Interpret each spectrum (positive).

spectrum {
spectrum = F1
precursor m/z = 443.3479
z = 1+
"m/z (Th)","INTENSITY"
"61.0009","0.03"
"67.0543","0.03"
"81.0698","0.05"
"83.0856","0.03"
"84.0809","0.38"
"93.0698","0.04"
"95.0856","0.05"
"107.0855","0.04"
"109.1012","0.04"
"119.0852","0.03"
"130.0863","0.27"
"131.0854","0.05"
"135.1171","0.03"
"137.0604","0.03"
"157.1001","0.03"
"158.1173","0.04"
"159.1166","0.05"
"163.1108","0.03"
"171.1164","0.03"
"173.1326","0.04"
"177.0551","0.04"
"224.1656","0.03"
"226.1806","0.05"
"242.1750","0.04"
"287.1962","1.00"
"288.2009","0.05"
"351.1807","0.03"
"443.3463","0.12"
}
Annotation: Best ion formula, uncertain: C24H47N2O5+. A better scan would help confirm this. Observed at 4.3 min.
Assigned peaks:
  81.0698: C6H9+
  84.0809: C5H10N+
  93.0698: C7H9+
  95.0856: C7H11+
  109.1012: C8H13+
  130.0863: C6H12NO2+
  131.0854: C10H11+
  158.1173: C8H16NO2+
  159.1166: C12H15+
  226.1806: C13H24NO2+
  242.1750: C13H24NO3+
  287.1962: C14H27N2O4+
  443.3463: precursor

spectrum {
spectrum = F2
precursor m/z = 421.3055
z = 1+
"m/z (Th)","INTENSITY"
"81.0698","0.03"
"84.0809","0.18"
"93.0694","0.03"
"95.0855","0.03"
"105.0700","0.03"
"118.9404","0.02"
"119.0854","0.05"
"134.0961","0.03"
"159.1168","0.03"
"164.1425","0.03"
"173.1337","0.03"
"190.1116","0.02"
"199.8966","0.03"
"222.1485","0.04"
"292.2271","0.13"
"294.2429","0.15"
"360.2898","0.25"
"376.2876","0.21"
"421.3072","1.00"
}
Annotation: Best ion formula, uncertain: C24H41N2O4+. Observed at 4.2 min.
Assigned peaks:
  81.0698: C6H9+
  84.0809: C5H10N+
  93.0694: C7H9+
  95.0855: C7H11+
  105.0700: C8H9+
  119.0854: C9H11+
  134.0961: C9H12N+
  159.1168: C12H15+
  164.1425: C11H18N+
  222.1485: C13H20NO2+
  292.2271: C18H30NO2+
  294.2429: C18H32NO2+
  360.2898: C23H38NO2+ loss of CH3NO2
  421.3072: precursor

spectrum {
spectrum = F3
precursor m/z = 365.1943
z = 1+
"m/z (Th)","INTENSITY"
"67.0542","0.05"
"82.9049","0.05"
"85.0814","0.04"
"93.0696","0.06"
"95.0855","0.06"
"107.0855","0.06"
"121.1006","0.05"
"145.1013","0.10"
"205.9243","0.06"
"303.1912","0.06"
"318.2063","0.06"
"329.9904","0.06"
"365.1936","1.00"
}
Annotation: Best ion formula, uncertain: C20H29O6+. A better scan would help confirm this. Observed at 4.2 min.
Assigned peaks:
  67.0542: C5H7+
  93.0696: C7H9+
  95.0855: C7H11+
  107.0855: C8H11+
  121.1006: C9H13+
  145.1013: C11H13+
  365.1936: precursor

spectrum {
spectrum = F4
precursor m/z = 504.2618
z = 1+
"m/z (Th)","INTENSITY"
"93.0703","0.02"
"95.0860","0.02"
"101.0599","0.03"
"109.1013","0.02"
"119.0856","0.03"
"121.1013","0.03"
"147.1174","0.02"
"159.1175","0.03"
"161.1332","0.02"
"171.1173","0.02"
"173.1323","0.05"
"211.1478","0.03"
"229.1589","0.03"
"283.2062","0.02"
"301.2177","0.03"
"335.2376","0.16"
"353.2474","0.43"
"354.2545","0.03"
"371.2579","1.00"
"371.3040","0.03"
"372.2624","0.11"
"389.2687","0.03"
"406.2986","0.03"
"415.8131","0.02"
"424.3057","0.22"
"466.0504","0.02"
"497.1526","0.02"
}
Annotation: Best ion formula, uncertain: C24H42NO8S+. Observed at 4.2 min.

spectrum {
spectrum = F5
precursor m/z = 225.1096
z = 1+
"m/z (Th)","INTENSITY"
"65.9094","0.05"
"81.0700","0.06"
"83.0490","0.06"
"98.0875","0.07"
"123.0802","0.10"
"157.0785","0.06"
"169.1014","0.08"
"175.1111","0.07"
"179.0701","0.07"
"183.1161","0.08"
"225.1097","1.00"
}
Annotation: The ion is C10H18NaO4+. This ion alone may not settle the call. Observed at 4.1 min.

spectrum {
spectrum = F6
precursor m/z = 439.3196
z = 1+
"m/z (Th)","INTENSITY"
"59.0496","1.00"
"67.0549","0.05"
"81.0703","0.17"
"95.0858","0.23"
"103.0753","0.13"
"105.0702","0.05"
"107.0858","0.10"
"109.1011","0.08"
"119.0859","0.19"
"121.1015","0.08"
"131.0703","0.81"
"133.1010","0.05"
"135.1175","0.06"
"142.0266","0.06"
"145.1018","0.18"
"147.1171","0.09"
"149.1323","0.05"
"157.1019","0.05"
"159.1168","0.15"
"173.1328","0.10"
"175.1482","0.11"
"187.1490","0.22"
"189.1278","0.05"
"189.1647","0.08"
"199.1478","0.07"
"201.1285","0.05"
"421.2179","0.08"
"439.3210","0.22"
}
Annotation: The ion is C29H43O3+. A better scan would help confirm this. Observed at 4.3 min.
Assigned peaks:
  59.0496: C3H7O+
  67.0549: C5H7+
  81.0703: C6H9+
  95.0858: C7H11+
  103.0753: C5H11O2+
  105.0702: C8H9+
  107.0858: C8H11+
  109.1011: C8H13+
  119.0859: C9H11+
  121.1015: C9H13+
  131.0703: C6H11O3+
  133.1010: C10H13+
  135.1175: C10H15+
  145.1018: C11H13+
  147.1171: C11H15+
  149.1323: C11H17+
  157.1019: C12H13+
  159.1168: C12H15+
  173.1328: C13H17+
  175.1482: C13H19+
  187.1490: C14H19+
  189.1278: C13H17O+
  199.1478: C15H19+
  439.3210: precursor

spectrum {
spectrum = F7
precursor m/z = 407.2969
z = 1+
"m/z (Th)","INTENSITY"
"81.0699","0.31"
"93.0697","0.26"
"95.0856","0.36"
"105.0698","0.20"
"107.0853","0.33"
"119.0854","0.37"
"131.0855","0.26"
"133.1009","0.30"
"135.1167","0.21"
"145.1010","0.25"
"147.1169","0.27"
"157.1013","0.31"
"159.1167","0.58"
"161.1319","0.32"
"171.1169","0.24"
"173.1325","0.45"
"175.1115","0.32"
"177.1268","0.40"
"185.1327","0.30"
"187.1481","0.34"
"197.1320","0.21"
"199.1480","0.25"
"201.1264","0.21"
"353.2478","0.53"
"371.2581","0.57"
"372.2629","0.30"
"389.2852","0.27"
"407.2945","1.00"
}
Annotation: Ion C24H40NO4+, likely [M+NH4]+ of C24H36O4; structure open. Class: Steroids and steroid derivatives. What was isolated is the M+1 isotope of that ion. Observed at 4.2 min.

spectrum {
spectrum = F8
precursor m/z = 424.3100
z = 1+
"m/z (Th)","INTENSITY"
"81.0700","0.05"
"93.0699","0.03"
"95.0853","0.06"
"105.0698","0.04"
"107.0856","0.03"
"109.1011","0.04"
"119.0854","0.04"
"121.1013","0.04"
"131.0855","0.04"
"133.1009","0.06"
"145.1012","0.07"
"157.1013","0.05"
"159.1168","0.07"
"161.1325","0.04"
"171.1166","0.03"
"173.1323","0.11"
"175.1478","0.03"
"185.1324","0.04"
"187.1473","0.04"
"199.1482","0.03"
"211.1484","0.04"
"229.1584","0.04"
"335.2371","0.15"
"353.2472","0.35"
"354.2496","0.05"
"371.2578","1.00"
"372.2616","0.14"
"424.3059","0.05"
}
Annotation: By mass alone: 173.1323 C13H17+, 159.1168 C12H15+, 145.1012 C11H13+, 133.1009 C10H13+, 95.0853 C7H11+. Observed at 4.2 min.

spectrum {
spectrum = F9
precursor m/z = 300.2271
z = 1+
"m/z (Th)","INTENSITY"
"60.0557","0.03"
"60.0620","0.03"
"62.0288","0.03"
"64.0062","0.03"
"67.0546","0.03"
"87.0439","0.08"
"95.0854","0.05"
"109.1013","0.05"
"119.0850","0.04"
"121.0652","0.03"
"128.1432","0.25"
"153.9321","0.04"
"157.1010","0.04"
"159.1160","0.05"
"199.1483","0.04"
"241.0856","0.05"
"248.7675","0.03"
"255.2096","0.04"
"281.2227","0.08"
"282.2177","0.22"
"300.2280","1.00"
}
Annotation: Mass differences fit H2O to 282.2177. By mass alone: 128.1432 C8H18N+, 109.1013 C8H13+, 95.0854 C7H11+, 87.0439 C4H7O2+, 67.0546 C5H7+. Observed at 4.1 min.

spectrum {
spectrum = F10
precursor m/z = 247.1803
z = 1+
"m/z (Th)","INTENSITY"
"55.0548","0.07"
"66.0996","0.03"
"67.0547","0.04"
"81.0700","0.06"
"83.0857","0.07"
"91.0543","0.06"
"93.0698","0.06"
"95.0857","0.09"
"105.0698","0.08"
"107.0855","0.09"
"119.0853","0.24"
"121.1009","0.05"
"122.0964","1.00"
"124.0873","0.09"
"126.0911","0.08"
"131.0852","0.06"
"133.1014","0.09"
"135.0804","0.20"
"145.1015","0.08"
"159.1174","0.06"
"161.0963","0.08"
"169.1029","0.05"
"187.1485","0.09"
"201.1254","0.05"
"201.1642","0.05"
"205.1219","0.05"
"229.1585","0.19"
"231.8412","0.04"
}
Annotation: Candidate ion formulas, none certain: C15H23N2O+ 0.59. Assuming C15H23N2O+: peaks explained: 187.1485 C14H19+, 161.0963 C11H13O+, 159.1174 C12H15+, 145.1015 C11H13+, 135.0804 C9H11O+, 133.1014 C10H13+, 131.0852 C10H11+, 126.0911 C7H12NO+, 122.0964 C8H12N+, 121.1009 C9H13+, 119.0853 C9H11+, 107.0855 C8H11+, 105.0698 C8H9+, 95.0857 C7H11+, 93.0698 C7H9+, 91.0543 C7H7+, 83.0857 C6H11+, 81.0700 C6H9+, 67.0547 C5H7+, 55.0548 C4H7+. Observed at 4.1 min.

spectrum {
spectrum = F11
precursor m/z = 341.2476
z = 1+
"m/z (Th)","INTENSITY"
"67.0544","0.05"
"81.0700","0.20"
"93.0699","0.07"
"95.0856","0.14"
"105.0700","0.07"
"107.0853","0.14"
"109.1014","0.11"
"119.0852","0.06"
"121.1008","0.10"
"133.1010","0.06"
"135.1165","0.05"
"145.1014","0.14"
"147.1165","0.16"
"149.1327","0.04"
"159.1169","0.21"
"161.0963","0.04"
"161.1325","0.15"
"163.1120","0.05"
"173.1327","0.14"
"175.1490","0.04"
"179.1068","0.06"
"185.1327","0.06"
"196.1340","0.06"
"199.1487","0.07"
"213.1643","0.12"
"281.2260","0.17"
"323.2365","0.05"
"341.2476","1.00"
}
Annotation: Mass differences fit H2O to 323.2365, C2H4O2 to 281.2260. By mass alone: 173.1327 C13H17+, 163.1120 C11H15O+, 161.1325 C12H17+, 159.1169 C12H15+, 149.1327 C11H17+, 147.1165 C11H15+, 145.1014 C11H13+, 135.1165 C10H15+, 133.1010 C10H13+, 121.1008 C9H13+, 119.0852 C9H11+, 109.1014 C8H13+, 107.0853 C8H11+, 105.0700 C8H9+, 95.0856 C7H11+, 93.0699 C7H9+, 81.0700 C6H9+, 67.0544 C5H7+. Observed at 4.1 min.

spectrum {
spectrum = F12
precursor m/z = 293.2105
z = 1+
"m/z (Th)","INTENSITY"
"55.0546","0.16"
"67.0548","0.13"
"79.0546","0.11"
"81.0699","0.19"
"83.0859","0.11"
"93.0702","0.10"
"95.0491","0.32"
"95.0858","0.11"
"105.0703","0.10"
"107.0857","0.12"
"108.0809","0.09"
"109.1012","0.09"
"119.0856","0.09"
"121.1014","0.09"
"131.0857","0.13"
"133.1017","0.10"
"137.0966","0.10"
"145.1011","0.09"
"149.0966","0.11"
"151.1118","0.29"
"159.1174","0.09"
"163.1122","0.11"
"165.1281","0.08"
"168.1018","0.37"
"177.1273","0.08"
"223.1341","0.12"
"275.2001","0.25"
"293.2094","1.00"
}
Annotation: The ion is C18H29O3+. Class: Fatty Acyls. Observed at 4.1 min.
Assigned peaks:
  55.0546: C4H7+
  67.0548: C5H7+
  79.0546: C6H7+
  81.0699: C6H9+
  83.0859: C6H11+
  93.0702: C7H9+
  95.0491: C6H7O+
  95.0858: C7H11+
  105.0703: C8H9+
  107.0857: C8H11+
  109.1012: C8H13+
  119.0856: C9H11+
  121.1014: C9H13+
  131.0857: C10H11+
  133.1017: C10H13+
  137.0966: C9H13O+
  145.1011: C11H13+
  149.0966: C10H13O+
  151.1118: C10H15O+
  159.1174: C12H15+
  163.1122: C11H15O+
  165.1281: C11H17O+
  177.1273: C12H17O+
  275.2001: C18H27O2+ loss of H2O
  293.2094: precursor

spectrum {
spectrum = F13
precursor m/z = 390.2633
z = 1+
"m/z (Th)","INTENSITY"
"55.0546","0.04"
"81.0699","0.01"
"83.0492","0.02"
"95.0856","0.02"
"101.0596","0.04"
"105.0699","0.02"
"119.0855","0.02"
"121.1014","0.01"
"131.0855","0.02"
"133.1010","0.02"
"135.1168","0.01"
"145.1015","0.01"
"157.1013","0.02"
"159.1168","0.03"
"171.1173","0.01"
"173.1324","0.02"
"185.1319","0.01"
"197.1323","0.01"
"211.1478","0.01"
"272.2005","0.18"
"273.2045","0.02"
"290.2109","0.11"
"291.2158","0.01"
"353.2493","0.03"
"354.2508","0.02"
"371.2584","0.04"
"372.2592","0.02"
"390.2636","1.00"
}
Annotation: Best ion formula, uncertain: C23H36NO4+. Observed at 4.2 min.
Assigned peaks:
  55.0546: C4H7+
  83.0492: C5H7O+
  95.0856: C7H11+
  101.0596: C5H9O2+
  105.0699: C8H9+
  119.0855: C9H11+
  121.1014: C9H13+
  131.0855: C10H11+
  133.1010: C10H13+
  135.1168: C10H15+
  145.1015: C11H13+
  157.1013: C12H13+
  159.1168: C12H15+
  171.1173: C13H15+
  173.1324: C13H17+
  197.1323: C15H17+
  272.2005: C18H26NO+
  290.2109: C18H28NO2+
  390.2636: precursor

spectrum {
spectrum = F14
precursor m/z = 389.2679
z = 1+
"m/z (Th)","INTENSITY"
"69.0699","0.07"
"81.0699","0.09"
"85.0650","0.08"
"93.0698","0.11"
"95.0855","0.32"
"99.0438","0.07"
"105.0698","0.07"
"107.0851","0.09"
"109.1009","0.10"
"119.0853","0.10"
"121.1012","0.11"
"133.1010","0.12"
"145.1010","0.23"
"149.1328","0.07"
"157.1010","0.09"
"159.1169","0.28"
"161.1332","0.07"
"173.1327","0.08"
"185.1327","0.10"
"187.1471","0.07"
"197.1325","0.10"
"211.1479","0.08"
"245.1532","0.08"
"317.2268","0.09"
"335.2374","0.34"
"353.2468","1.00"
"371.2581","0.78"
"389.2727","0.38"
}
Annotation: [M+H-2H2O]+ of C24H40O6; probably CC(CCC(=O)O)C1CCC2C3C(O)C(O)C4CC(O)CCC4(C)C3CC(O)C12C or a near isomer. Class: Steroids and steroid derivatives. Observed at 4.3 min.
Chance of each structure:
  3beta,7alpha,12alpha-Trihydroxychol-5-en-24-oic Acid, CC(CCC(=O)O)C1CCC2C3C(O)C=C4CC(O)CCC4(C)C3CC(O)C12C as [M+H-H2O]+ (0.11)
  CC(CCC(=O)O)C1CCC2C3C(O)C(O)C4CC(O)CCC4(C)C3CC(O)C12C as [M+H-2H2O]+ (0.05)
  CC(CCC(=O)O)C1CCC2C3C(=O)C(O)C4CC(O)CCC4(C)C3CCC12C as [M+H-H2O]+ (0.04)
  other (0.80)
Assigned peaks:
  69.0699: C5H9+
  81.0699: C6H9+
  85.0650: C5H9O+
  93.0698: C7H9+
  95.0855: C7H11+
  99.0438: C5H7O2+
  105.0698: C8H9+
  107.0851: C8H11+
  109.1009: C8H13+
  119.0853: C9H11+
  121.1012: C9H13+
  133.1010: C10H13+
  145.1010: C11H13+
  149.1328: C11H17+
  157.1010: C12H13+
  159.1169: C12H15+
  161.1332: C12H17+
  173.1327: C13H17+
  185.1327: C14H17+
  187.1471: C14H19+
  197.1325: C15H17+
  211.1479: C16H19+
  245.1532: C16H21O2+
  317.2268: C24H29+ loss of H8O4
  335.2374: C24H31O+ loss of 3 H2O
  353.2468: C24H33O2+ loss of 2 H2O
  371.2581: C24H35O3+ loss of H2O
  389.2727: precursor

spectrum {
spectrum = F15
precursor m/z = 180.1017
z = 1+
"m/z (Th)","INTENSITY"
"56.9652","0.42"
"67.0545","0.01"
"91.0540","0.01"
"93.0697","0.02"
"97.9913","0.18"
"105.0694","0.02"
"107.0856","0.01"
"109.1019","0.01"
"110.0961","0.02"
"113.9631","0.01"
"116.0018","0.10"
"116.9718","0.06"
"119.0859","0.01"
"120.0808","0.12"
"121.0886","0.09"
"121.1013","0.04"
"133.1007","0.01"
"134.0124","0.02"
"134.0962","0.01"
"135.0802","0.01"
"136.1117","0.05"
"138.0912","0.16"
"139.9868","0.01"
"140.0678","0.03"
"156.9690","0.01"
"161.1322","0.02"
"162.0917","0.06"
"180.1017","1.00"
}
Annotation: The ion is C10H14NO2+. Observed at 4.2 min.

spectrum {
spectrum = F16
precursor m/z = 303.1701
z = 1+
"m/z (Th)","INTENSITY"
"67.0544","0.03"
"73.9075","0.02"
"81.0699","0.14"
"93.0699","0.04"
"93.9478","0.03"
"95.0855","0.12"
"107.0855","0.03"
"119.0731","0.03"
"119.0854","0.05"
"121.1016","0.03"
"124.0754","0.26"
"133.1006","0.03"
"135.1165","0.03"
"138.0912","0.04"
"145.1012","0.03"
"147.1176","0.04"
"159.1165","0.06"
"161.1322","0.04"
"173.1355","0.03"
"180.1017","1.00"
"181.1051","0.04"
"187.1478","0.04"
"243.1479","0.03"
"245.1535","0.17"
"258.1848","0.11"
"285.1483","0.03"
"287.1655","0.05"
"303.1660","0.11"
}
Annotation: Best ion formula, uncertain: C17H23N2O3+. Observed at 4.2 min.
Assigned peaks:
  81.0699: C6H9+
  95.0855: C7H11+
  119.0854: C9H11+
  124.0754: C7H10NO+
  138.0912: C8H12NO+
  159.1165: C12H15+
  161.1322: C12H17+
  180.1017: C10H14NO2+
  245.1535: C16H21O2+ loss of CH2N2O

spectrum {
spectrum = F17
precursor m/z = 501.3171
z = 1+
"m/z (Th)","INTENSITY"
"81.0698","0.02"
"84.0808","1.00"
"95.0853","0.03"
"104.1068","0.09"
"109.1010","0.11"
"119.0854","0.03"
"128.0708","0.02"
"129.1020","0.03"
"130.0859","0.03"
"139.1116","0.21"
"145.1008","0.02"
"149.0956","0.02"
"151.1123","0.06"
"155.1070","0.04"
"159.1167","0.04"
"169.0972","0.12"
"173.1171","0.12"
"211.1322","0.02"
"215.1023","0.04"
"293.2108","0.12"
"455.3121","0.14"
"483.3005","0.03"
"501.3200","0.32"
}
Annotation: Mass differences fit CH2O2 to 455.3121. Candidate ion formulas, none certain: C25H45N2O8+ 0.81. If right, neutral C25H44N2O8, [M+H]+. Assuming C25H45N2O8+: assigned ions: 455.3121 C24H43N2O6+, 293.2108 C18H29O3+, 173.1171 C9H17O3+, 169.0972 C8H13N2O2+, 155.1070 C9H15O2+, 151.1123 C10H15O+, 139.1116 C9H15O+, 109.1010 C8H13+, 104.1068 C5H14NO+, 84.0808 C5H10N+. Observed at 4.2 min.

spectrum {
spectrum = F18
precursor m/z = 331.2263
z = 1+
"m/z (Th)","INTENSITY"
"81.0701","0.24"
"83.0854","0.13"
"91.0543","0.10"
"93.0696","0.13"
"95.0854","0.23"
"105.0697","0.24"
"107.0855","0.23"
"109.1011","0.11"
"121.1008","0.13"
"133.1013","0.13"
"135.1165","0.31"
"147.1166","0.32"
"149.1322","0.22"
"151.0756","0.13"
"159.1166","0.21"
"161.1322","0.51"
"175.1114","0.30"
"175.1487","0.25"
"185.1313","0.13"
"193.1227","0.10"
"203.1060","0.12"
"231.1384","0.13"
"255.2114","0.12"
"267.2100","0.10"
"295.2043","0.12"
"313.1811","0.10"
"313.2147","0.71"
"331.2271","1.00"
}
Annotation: Mass differences fit 2 H2O to 295.2043, CH2O2 + H2O to 267.2100. By mass alone: 161.1322 C12H17+, 159.1166 C12H15+, 151.0756 C9H11O2+, 149.1322 C11H17+, 147.1166 C11H15+, 135.1165 C10H15+, 133.1013 C10H13+, 121.1008 C9H13+, 109.1011 C8H13+, 107.0855 C8H11+, 105.0697 C8H9+, 95.0854 C7H11+, 93.0696 C7H9+, 91.0543 C7H7+, 83.0854 C6H11+, 81.0701 C6H9+. Observed at 4.2 min.

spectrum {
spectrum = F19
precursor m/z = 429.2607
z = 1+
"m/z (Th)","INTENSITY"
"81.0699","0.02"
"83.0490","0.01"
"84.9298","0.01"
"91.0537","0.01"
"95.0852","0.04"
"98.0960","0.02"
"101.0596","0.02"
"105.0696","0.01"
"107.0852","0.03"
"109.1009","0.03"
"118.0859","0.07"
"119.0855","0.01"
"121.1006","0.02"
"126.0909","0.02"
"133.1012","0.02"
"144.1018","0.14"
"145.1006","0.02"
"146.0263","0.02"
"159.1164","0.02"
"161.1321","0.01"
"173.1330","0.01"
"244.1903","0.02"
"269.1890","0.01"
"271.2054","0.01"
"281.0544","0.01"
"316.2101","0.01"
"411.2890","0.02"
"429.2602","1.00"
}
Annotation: Best ion formula, uncertain: C24H38NaO5+. A better scan would help confirm this. Observed at 4.2 min.

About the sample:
Source: Mus musculus
Instrument: Q Exactive
Preparation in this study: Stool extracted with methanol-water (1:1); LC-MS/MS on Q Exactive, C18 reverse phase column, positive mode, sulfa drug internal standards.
Treatment: MV
Sleep: ad libitum
Latitude and longitude as deposited: 42.06 N, 87.67 W
Time: surgery
Method: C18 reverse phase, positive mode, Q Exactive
Strain: C57BL/6N
Material: stool
Extract: methanol-water (1:1)
Dataset: ONR Primary - Stool
Accession: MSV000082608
